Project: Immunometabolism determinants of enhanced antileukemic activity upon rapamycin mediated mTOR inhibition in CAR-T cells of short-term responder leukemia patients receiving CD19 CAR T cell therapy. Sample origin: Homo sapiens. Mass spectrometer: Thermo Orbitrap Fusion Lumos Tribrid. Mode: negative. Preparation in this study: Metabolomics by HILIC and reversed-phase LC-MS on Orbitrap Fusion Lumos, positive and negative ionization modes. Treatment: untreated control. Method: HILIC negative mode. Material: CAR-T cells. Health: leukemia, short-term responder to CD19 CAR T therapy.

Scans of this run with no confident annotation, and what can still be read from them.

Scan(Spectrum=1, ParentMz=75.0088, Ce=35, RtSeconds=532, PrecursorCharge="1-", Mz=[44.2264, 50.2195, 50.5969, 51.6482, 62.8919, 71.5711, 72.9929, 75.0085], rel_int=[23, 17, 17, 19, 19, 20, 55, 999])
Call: Ion formula C2H3O3-; adduct and structure open. This scan alone may not settle the call.

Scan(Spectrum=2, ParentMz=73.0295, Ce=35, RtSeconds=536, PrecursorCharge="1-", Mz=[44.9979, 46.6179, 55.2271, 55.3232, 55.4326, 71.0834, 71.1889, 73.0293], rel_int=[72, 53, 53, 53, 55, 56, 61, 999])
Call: Ion formula C3H5O2-; adduct and structure open. This scan alone may not settle the call. The spectrum may be mixed.

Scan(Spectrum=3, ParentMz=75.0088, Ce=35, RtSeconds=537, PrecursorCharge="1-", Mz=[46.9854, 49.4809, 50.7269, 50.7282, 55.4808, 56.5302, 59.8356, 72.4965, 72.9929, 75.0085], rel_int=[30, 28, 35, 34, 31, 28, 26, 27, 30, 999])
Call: C2H3O3-; most likely C2H4O3 as [M-H]-. No structure assigned.

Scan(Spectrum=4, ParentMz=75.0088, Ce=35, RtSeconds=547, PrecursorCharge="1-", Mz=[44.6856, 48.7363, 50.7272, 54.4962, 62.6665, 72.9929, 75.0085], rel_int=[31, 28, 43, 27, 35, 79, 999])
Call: Ion formula C2H3O3-; adduct and structure open. This scan alone may not settle the call.

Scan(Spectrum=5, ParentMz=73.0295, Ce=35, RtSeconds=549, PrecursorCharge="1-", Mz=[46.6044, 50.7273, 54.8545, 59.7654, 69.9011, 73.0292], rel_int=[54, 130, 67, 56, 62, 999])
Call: Ion formula C3H5O2-; adduct and structure open. This scan alone may not settle the call.

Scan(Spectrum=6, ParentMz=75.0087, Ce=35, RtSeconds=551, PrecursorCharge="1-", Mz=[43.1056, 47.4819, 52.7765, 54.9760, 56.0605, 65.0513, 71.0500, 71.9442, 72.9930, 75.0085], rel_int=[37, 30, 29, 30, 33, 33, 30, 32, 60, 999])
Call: Ion formula C2H3O3-; adduct and structure open.

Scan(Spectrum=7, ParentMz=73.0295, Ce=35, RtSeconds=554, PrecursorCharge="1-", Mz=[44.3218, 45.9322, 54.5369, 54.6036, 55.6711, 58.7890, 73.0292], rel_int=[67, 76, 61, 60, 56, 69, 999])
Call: Ion formula C3H5O2-; adduct and structure open. This scan alone may not settle the call.

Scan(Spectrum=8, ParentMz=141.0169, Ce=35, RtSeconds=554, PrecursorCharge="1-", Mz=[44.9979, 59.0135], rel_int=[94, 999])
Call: Reads as salt cluster ion (C4H6O4Na-). (p = 0.97)

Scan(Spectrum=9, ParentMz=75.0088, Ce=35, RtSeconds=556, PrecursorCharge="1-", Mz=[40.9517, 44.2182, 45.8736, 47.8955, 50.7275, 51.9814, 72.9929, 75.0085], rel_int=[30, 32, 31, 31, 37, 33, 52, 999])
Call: C2H3O3-; most likely C2H4O3 as [M-H]-. No structure assigned.

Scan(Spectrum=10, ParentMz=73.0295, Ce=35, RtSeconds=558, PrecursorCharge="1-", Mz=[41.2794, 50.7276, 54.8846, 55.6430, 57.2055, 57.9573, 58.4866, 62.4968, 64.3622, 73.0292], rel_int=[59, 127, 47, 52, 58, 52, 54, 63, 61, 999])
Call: Ion formula C3H5O2-; adduct and structure open. This scan alone may not settle the call.

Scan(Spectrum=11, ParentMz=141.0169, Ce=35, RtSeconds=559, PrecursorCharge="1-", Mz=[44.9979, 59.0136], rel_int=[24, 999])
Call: Reads as salt cluster ion (C4H6O4Na-). (p = 0.97)

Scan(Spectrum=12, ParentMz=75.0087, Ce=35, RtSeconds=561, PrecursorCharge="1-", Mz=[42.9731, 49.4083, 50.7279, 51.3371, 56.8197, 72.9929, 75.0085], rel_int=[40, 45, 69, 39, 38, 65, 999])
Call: Ion formula C2H3O3-; adduct and structure open. This scan alone may not settle the call.

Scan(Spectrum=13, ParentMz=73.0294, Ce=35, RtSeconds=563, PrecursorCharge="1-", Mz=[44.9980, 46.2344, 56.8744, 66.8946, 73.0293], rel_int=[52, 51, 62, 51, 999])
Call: Ion formula C3H5O2-; adduct and structure open. This scan alone may not settle the call.

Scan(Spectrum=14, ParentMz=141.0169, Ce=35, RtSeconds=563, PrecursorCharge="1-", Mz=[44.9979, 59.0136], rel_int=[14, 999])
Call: Reads as salt cluster ion (C4H6O4Na-). (p = 0.97)

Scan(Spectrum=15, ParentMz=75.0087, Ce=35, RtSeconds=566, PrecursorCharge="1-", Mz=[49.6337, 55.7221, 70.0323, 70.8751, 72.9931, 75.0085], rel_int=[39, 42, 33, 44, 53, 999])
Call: Ion formula probably C2H3O3-.

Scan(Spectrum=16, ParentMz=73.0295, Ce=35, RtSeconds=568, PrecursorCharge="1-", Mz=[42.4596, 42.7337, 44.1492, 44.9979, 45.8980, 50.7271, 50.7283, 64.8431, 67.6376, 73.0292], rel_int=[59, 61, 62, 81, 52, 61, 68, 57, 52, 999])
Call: Ion formula C3H5O2-; adduct and structure open. This scan alone may not settle the call.

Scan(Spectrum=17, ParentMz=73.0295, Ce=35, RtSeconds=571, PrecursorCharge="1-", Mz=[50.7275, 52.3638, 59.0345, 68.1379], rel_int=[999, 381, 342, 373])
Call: Ion formula C3H5O2-; adduct and structure open. This scan alone may not settle the call. Much of the strong signal is not assigned to this ion.

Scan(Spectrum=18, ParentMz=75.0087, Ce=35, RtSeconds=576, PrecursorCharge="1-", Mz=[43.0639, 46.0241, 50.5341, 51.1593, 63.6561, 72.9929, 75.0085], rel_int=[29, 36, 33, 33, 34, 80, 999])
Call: C2H3O3-; most likely C2H4O3 as [M-H]-. No structure assigned.

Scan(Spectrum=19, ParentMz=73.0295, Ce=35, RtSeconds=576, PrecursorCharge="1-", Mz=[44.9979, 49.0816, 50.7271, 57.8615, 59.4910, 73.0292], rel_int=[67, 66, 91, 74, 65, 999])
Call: Ion formula C3H5O2-; adduct and structure open. This scan alone may not settle the call.

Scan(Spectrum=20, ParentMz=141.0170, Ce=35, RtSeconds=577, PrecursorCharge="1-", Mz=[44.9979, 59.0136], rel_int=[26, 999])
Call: Reads as salt cluster ion (C4H6O4Na-). (p = 0.97)

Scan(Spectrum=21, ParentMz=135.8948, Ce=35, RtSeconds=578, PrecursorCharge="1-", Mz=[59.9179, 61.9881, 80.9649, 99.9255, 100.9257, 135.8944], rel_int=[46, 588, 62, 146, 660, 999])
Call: Likely inorganic or metal-containing ion. This scan alone may not settle the call. (p = 0.78)

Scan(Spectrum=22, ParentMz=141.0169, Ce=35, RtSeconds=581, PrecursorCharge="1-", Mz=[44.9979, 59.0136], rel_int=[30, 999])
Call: Reads as salt cluster ion (C4H6O4Na-). (p = 0.97)

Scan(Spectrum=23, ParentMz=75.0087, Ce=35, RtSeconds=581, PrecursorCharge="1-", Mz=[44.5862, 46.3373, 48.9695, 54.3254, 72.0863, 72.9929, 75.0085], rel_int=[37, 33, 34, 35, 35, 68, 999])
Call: C2H3O3-; most likely C2H4O3 as [M-H]-. No structure assigned.

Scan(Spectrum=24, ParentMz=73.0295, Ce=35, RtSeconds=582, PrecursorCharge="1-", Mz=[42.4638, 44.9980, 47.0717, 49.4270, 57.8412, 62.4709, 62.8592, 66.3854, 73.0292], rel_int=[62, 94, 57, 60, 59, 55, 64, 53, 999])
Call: Ion formula C3H5O2-; adduct and structure open.

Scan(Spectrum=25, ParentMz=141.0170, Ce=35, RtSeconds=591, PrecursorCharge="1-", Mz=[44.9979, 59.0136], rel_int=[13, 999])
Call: Reads as salt cluster ion (C4H6O4Na-). (p = 0.97)

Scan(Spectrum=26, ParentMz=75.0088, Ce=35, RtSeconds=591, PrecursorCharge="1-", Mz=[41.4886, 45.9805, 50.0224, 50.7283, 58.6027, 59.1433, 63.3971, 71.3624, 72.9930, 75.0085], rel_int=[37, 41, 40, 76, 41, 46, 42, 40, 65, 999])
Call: C2H3O3-; most likely C2H4O3 as [M-H]-. No structure assigned.

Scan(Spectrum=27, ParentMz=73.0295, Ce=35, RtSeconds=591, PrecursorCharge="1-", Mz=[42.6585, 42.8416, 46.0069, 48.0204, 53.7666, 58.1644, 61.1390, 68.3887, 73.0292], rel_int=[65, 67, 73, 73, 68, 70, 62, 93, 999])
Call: Ion formula C3H5O2-; adduct and structure open. This scan alone may not settle the call.

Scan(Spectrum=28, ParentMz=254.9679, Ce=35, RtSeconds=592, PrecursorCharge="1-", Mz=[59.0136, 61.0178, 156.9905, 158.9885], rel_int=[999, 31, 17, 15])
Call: Reads as salt cluster ion (C6H9O6K2-). (p = 0.97)

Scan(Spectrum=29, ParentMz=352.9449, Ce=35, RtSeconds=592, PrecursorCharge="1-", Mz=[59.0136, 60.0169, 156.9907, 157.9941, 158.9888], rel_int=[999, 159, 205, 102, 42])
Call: Reads as salt cluster ion (C6H12O10PK2-). (p = 0.94)

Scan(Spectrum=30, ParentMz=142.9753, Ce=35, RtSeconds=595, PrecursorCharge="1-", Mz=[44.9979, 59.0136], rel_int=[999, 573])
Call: Reads as salt cluster ion (C3H4O4K-). (p = 0.97)

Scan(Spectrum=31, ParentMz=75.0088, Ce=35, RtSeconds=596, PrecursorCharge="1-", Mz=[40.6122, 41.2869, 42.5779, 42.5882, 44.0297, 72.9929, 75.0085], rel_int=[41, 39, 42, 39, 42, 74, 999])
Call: Ion formula C2H3O3-; adduct and structure open. This scan alone may not settle the call.

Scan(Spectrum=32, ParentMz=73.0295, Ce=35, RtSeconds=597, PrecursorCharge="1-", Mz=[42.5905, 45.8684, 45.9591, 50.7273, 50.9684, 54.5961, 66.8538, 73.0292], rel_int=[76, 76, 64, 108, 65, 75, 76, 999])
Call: Ion formula C3H5O2-; adduct and structure open. This scan alone may not settle the call.

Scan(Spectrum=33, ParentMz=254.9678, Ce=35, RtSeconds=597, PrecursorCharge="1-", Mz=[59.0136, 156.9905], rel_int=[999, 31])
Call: Reads as salt cluster ion (C6H9O6K2-). (p = 0.97)

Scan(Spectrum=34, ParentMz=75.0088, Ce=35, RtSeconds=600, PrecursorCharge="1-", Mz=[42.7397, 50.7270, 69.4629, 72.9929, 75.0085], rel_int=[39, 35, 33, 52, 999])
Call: Ion formula C2H3O3-; adduct and structure open. This scan alone may not settle the call.
